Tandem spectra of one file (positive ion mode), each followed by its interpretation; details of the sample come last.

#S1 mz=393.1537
173.096 7 C12H13O+
189.091 6 C12H13O2+
213.091 7 C14H13O2+
225.128 8 C16H17O+
227.106 8 C15H15O2+
241.123 10 C16H17O2+
253.122 7 C17H17O2+
255.102 7 C16H15O3+
255.138 10 C17H19O2+
269.117 14 C17H17O3+
283.132 11 C18H19O3+
287.127 11 C17H19O4+
297.113 10 C18H17O4+
301.144 10 C18H21O4+
315.124 14 C18H19O5+
329.138 14 C19H21O5+
333.137 7
347.151 13
357.135 8
361.134 8
375.145 24
393.153 100 precursor
Result: Ion C20H25O8+, likely [M+H]+ of C20H24O8; structure open. Elutes at 304 s.

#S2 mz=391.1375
149.023 100 C8H5O3+
167.034 9 C8H7O4+
267.139 3
285.114 4
285.149 3
299.128 4
313.144 4
327.159 3
345.134 3
373.121 5
373.169 6
391.137 52 precursor
Result: Best ion formula, uncertain: C20H23O8+. Another ion of the same compound would help confirm this. Elutes at 315 s.

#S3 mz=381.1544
157.102 16 C12H13+
159.080 16 C11H11O+
173.096 15 C12H13O+
201.091 19 C13H13O2+
215.106 25 C14H15O2+
229.122 23 C15H17O2+
239.107 19 C16H15O2+
243.100 19
257.117 37 C16H17O3+
271.133 27 C17H19O3+
275.128 18 C16H19O4+
285.113 20 C17H17O4+
289.144 18 C17H21O4+
299.129 19 C18H19O4+
303.124 23 C17H19O5+
317.139 36 C18H21O5+
321.135 18
335.150 21
345.133 27 C19H21O6+
349.133 21
363.146 43
381.154 100 precursor
Result: Ion C19H25O8+, likely [M+H]+ of C19H24O8; structure open. Elutes at 299 s.

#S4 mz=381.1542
173.097 22 C12H13O+
185.096 19 C13H13O+
187.112 19 C13H15O+
199.112 20 C14H15O+
215.106 28
229.123 29 C15H17O2+
243.102 19 C15H15O3+
243.139 18
257.117 36 C16H17O3+
271.133 34 C17H19O3+
275.129 24 C16H19O4+
285.112 28 C17H17O4+
289.107 21 C16H17O5+
289.144 24 C17H21O4+
299.127 23 C18H19O4+
303.123 20 C17H19O5+
317.140 44
335.150 21 C18H23O6+
345.133 33 C19H21O6+
349.133 19
363.141 51
381.154 100 precursor
Result: Ion C19H25O8+, likely [M+H]+ of C19H24O8; structure open. Elutes at 311 s.

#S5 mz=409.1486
157.102 10 C12H13+
211.112 12 C15H15O+
215.107 9 C14H15O2+
239.106 10 C16H15O2+
243.103 10
253.122 9 C17H17O2+
257.117 11 C16H17O3+
271.133 10 C17H19O3+
285.112 13 C17H17O4+
285.148 9 C18H21O3+
299.128 13 C18H19O4+
313.144 11 C19H21O4+
317.137 11
327.123 11 C19H19O5+
331.118 13 C18H19O6+
345.133 17 C19H21O6+
345.171 10
363.144 14 C19H23O7+
373.167 13
391.134 22
391.177 12
409.148 100 precursor
Result: Ion C20H25O9+, likely [M+H]+ of C20H24O9; structure open. Elutes at 307 s.

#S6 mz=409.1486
211.113 10 C15H15O+
215.107 10 C14H15O2+
227.108 11 C15H15O2+
229.123 8 C15H17O2+
243.102 10 C15H15O3+
257.116 9
285.112 12 C17H17O4+
299.127 11 C18H19O4+
303.122 9 C17H19O5+
313.106 12
313.144 8 C19H21O4+
317.139 10 C18H21O5+
327.122 8 C19H19O5+
331.119 10
345.132 13 C19H21O6+
345.171 9
363.145 9
373.167 9
377.120 11
391.134 18
391.177 8
409.147 100 precursor
Result: Composition C20H25O9+; not identified further. Elutes at 313 s.

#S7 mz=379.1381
157.101 10 C12H13+
199.112 11 C14H15O+
213.091 10 C14H13O2+
213.127 11 C15H17O+
227.107 12 C15H15O2+
229.123 11 C15H17O2+
241.122 11 C16H17O2+
255.102 13 C16H15O3+
255.137 11 C17H19O2+
269.117 10 C17H17O3+
273.112 13 C16H17O4+
287.128 11 C17H19O4+
297.148 12
301.107 12 C17H17O5+
301.145 9 C18H21O4+
315.123 12 C18H19O5+
315.159 14
333.133 13 C18H21O6+
343.154 16
361.126 23
361.166 16
379.137 100 precursor
Result: Best ion formula, uncertain: C19H23O8+. Elutes at 311 s.

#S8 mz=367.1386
187.112 24 C13H15O+
189.091 24 C12H13O2+
201.092 27 C13H13O2+
215.106 35 C14H15O2+
217.122 22 C14H17O2+
229.086 30 C14H13O3+
229.122 30 C15H17O2+
243.101 40 C15H15O3+
257.117 31 C16H17O3+
271.098 28
271.128 23
275.128 33 C16H19O4+
285.149 24
289.108 31 C16H17O5+
303.123 33 C17H19O5+
303.159 23
321.134 27 C17H21O6+
331.155 25
335.116 25
349.124 51
349.167 26
367.138 100 precursor
Result: Ion C18H23O8+, likely [M+H]+ of C18H22O8; structure open. Elutes at 302 s.

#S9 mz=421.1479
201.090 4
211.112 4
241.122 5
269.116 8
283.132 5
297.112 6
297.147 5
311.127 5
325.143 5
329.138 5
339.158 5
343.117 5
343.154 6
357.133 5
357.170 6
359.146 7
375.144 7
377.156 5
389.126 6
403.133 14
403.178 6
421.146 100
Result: Precursor loses CH2O2 + H2O to 357.133. Elutes at 301 s.

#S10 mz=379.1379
197.096 9 C14H13O+
199.112 9 C14H15O+
211.112 9 C15H15O+
213.091 11 C14H13O2+
227.107 13 C15H15O2+
241.122 10 C16H17O2+
245.117 9 C15H17O3+
255.103 12
255.137 10 C17H19O2+
269.117 10 C17H17O3+
273.112 12 C16H17O4+
287.129 12
297.149 9
301.144 10 C18H21O4+
315.128 16
315.159 16
333.134 15 C18H21O6+
333.171 9
343.154 15
361.127 21
361.166 21
379.137 100 precursor
Result: Composition C19H23O8+; not identified further. Elutes at 305 s.

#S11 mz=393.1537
157.102 7 C12H13+
199.112 7 C14H15O+
201.091 8 C13H13O2+
213.127 8 C15H17O+
227.108 10 C15H15O2+
241.122 10 C16H17O2+
255.102 11 C16H15O3+
269.118 13 C17H17O3+
273.111 7 C16H17O4+
283.133 13 C18H19O3+
287.128 9 C17H19O4+
297.113 9 C18H17O4+
301.143 11 C18H21O4+
315.124 14 C18H19O5+
329.139 17 C19H21O5+
333.137 7
347.151 12
357.133 8 C20H21O6+
361.132 7
375.143 21
375.182 8
393.153 100 precursor
Result: Ion C20H25O8+, likely [M+H]+ of C20H24O8; structure open. Elutes at 316 s.

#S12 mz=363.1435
157.101 9 C12H13+
169.101 8 C13H13+
171.117 8 C13H15+
199.112 8 C14H15O+
211.112 10 C15H15O+
213.127 8 C15H17O+
229.123 9 C15H17O2+
239.107 11 C16H15O2+
243.139 8 C16H19O2+
253.122 9 C17H17O2+
255.138 8 C17H19O2+
257.117 9 C16H17O3+
271.133 10 C17H19O3+
285.113 9 C17H17O4+
299.129 12 C18H19O4+
299.160 12
303.125 8
317.139 14 C18H21O5+
331.123 9
345.132 21 C19H21O6+
345.166 13
363.143 100 precursor
Result: Ion C19H23O7+, likely [M+H]+ of C19H22O7; structure open. Elutes at 309 s.

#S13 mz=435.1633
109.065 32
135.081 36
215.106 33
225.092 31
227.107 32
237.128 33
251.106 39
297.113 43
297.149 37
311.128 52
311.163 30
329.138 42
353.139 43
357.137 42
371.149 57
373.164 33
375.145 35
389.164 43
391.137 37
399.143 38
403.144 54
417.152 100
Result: Precursor loses H2O to 417.152, 2 H2O to 399.143. Fragments with one fitting formula: 135.081 C9H11O+, 109.065 C7H9O+. Elutes at 308 s.

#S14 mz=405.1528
143.085 4 C11H11+
183.117 4 C14H15+
197.132 4 C15H17+
211.112 4 C15H15O+
241.122 4 C16H17O2+
253.122 6 C17H17O2+
267.102 4 C17H15O3+
267.138 4 C18H19O2+
281.117 4 C18H17O3+
327.123 5 C19H19O5+
327.162 4
341.140 8
341.176 4
343.152 4
345.137 4
359.150 5 C20H23O6+
359.188 4
361.163 4
373.127 4 C20H21O7+
387.140 11
387.183 5
405.153 100 precursor
Result: Best ion formula, uncertain: C21H25O8+. This scan alone may not settle the call. Elutes at 313 s.

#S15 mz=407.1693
213.091 10 C14H13O2+
223.112 11 C16H15O+
227.107 11 C15H15O2+
237.127 11 C17H17O+
241.123 15 C16H17O2+
255.102 10 C16H15O3+
255.139 14 C17H19O2+
269.118 13 C17H17O3+
269.153 10 C18H21O2+
283.133 16 C18H19O3+
297.112 10 C18H17O4+
301.144 13 C18H21O4+
311.128 12 C19H19O4+
315.124 11 C18H19O5+
329.139 13 C19H21O5+
343.154 16 C20H23O5+
361.166 11
375.108 11
375.151 10
389.113 16
389.165 26
407.171 100 precursor
Result: Ion C21H27O8+, likely [M+H]+ of C21H26O8; structure open. Elutes at 310 s.
Possible structures for C21H26O8 [M+H]+ (probability): Ailantinol A, COC(=O)C(C)C1CC(=O)OC2CC3C(C)=CC(=O)C(O)C3(C)C3C(=O)OCC213 (0.19); COC(=O)CC1C(C)C(=O)OC2CC3C(C)=CC(=O)C(O)C3(C)C3C(=O)OCC213 (0.04); not listed (0.77)

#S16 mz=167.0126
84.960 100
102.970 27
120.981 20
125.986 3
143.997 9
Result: Likely inorganic or metal-containing ion. Elutes at 306 s.

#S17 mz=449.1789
163.075 43 C10H11O2+
199.113 40 C14H15O+
227.107 41 C15H15O2+
269.117 41 C17H17O3+
281.118 45 C18H17O3+
283.098 44
283.134 51 C18H19O3+
325.144 54 C20H21O4+
339.123 43 C20H19O5+
339.161 47
343.155 40 C20H23O5+
353.137 49
371.151 59
385.165 70 C22H25O6+
387.140 39
387.182 49
389.164 46
403.180 42
405.150 46
413.160 44 C23H25O7+
417.164 53
431.174 100
Result: Ion C23H29O9+, likely [M+H]+ of C23H28O9; structure open. This scan alone may not settle the call. Elutes at 315 s.

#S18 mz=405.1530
197.096 4 C14H13O+
211.113 6 C15H15O+
213.127 5 C15H17O+
239.107 6 C16H15O2+
241.123 5 C16H17O2+
253.123 6 C17H17O2+
295.133 5 C19H19O3+
299.129 5 C18H19O4+
323.127 5 C20H19O4+
327.122 6 C19H19O5+
327.158 5 C20H23O4+
341.140 5
345.133 7 C19H21O6+
359.110 4
359.150 8 C20H23O6+
364.144 5
369.130 5
369.175 5
373.132 7
387.143 11 C21H23O7+
387.185 6
405.154 100 precursor
Result: Best ion formula, uncertain: C21H25O8+. This scan alone may not settle the call. Elutes at 300 s.

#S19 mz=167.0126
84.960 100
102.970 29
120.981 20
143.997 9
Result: Likely inorganic or metal-containing ion. Elutes at 300 s.

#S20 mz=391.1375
149.023 100 C8H5O3+
167.034 11 C8H7O4+
225.128 3
239.107 3
253.123 4
257.118 3
267.137 3
271.133 3
281.118 3
283.133 4
285.112 4 C17H17O4+
299.127 4 C18H19O4+
313.144 3
345.134 5 C19H21O6+
355.154 3
359.116 4
373.124 7
373.170 5
391.138 57 precursor
Result: Best ion formula, uncertain: C20H23O8+. Another ion of the same compound would help confirm this. Elutes at 299 s.

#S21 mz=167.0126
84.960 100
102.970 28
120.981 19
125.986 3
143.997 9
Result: Likely inorganic or metal-containing ion. Elutes at 312 s.

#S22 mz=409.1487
183.117 9 C14H15+
239.107 10 C16H15O2+
243.100 11
257.117 17 C16H17O3+
267.102 11 C17H15O3+
271.098 11
285.112 17 C17H17O4+
285.148 10 C18H21O3+
289.108 8
299.127 14 C18H19O4+
303.122 13 C17H19O5+
313.107 13 C18H17O5+
327.123 10 C19H19O5+
331.119 14 C18H19O6+
345.134 20 C19H21O6+
363.142 12
373.123 12
373.168 11
377.123 11 C19H21O8+
391.137 21
391.186 10
409.148 100 precursor
Result: Ion C20H25O9+, likely [M+H]+ of C20H24O9; structure open. Elutes at 301 s.

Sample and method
Source given for the study: environmental samples
Acquired on: Q Exactive
Material: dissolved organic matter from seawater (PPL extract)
Extract: solid phase extraction (PPL), methanol
Setting: Station M
Method: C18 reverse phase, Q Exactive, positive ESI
Title: Lab ETNP 2017 and 2018
